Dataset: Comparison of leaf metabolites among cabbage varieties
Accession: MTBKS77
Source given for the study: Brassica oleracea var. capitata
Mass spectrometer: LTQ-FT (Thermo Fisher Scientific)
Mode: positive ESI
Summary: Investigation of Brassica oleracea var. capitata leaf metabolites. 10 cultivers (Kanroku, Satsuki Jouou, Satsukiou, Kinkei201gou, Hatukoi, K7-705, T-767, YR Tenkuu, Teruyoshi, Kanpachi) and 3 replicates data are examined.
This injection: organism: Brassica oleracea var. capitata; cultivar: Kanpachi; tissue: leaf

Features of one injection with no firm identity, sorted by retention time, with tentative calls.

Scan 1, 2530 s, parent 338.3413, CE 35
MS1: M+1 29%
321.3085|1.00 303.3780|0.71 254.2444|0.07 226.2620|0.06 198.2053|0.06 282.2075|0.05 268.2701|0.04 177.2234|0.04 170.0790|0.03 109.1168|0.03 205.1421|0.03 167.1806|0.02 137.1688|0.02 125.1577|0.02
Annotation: Best ion formula, uncertain: C22H44NO+. A better scan would help confirm this. Much of the strong signal is not assigned to this ion.

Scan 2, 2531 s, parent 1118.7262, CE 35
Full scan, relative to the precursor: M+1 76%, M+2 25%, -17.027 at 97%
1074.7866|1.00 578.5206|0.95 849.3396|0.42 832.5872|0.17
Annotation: Best ion formula, uncertain: C60H96N9O11+. This ion alone may not settle the call. Much of the strong signal is not assigned to this ion.

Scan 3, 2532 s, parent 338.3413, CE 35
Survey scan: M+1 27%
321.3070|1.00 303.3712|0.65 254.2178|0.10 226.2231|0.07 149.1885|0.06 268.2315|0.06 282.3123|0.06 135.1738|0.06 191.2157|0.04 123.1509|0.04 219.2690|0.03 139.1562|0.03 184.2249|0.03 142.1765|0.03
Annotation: Best ion formula, uncertain: C22H44NO+. A better scan would help confirm this. Much of the strong signal is not assigned to this ion.

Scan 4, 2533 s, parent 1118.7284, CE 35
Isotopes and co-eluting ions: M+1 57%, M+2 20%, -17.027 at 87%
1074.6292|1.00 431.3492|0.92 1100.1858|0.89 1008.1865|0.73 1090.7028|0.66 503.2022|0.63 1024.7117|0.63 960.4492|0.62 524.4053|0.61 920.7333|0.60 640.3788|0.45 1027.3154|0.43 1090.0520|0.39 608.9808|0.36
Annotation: Best ion formula, uncertain: C60H96N9O11+. This ion alone may not settle the call. Much of the strong signal is not assigned to this ion.

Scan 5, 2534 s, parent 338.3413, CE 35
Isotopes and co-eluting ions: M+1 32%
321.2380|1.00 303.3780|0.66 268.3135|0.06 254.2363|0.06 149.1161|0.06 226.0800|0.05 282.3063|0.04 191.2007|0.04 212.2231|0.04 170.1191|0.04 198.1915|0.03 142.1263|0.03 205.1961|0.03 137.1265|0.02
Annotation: Best ion formula, uncertain: C22H44NO+. A better scan would help confirm this. Much of the strong signal is not assigned to this ion.

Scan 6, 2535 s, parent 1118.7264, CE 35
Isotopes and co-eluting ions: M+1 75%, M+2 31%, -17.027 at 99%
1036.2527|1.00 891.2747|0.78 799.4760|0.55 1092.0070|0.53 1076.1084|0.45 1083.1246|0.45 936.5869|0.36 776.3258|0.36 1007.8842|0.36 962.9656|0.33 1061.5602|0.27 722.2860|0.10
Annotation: Best ion formula, uncertain: C60H96N9O11+. This ion alone may not settle the call. Much of the strong signal is not assigned to this ion.

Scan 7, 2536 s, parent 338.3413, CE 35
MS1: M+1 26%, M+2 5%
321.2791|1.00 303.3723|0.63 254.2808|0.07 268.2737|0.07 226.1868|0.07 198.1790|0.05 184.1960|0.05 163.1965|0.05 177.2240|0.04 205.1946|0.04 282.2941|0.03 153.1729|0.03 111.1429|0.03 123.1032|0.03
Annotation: Best ion formula, uncertain: C22H44NO+. A better scan would help confirm this. Much of the strong signal is not assigned to this ion.

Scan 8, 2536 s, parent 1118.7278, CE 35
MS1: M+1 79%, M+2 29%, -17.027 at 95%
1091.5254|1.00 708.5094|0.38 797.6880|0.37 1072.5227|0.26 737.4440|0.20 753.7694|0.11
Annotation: Best ion formula, uncertain: C60H96N9O11+. This ion alone may not settle the call. Much of the strong signal is not assigned to this ion.
